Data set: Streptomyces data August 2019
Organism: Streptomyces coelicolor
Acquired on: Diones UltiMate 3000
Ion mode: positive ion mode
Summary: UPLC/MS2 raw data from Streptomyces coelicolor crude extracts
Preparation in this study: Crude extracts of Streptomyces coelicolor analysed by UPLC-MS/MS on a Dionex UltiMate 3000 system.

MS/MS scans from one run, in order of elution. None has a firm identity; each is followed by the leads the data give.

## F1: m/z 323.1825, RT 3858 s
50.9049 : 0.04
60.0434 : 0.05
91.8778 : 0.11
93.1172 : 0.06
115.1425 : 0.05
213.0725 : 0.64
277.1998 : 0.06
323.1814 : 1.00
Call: Best ion formula, uncertain: C16H28NaO5+.

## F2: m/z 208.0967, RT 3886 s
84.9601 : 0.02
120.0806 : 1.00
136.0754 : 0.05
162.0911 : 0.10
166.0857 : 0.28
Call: [M+H]+ of C11H13NO3; best candidate, uncertain: N-acetylphenylalanine, CC(=O)NC(Cc1ccccc1)C(=O)O. Likely class: Carboxylic acids and derivatives.
Structure candidates for C11H13NO3 [M+H]+, most likely first: 0.61 N-acetylphenylalanine, CC(=O)NC(Cc1ccccc1)C(=O)O; 0.39 something else

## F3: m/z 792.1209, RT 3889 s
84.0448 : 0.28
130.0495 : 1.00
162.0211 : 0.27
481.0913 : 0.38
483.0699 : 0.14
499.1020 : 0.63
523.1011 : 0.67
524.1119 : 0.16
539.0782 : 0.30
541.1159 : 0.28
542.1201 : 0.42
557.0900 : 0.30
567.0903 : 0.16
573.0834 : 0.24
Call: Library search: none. No formula scored well. By mass alone: 130.0495 C5H8NO3+, 84.0448 C4H6NO+.
